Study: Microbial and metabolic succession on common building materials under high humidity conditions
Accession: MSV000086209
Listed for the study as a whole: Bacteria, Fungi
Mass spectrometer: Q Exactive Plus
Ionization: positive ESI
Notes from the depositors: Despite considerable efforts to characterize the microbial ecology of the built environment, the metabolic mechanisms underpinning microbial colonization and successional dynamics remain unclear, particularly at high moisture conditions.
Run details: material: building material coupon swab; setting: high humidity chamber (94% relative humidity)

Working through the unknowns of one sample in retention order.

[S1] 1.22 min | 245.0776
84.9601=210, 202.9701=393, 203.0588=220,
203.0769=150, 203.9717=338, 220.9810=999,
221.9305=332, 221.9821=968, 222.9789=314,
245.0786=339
Tentative composition C12H14NaO4+. Another ion of the same compound would help confirm this. Much of the strong signal is not assigned to this ion.

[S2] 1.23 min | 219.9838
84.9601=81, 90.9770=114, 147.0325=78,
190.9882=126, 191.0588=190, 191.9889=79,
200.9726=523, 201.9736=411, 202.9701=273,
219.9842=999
Reads as iron adduct ion (FeC6H12O3S+).

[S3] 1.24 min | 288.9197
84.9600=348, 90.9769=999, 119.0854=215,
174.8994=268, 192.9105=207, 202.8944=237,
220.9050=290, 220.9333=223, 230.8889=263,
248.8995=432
Likely inorganic or metal-containing ion.
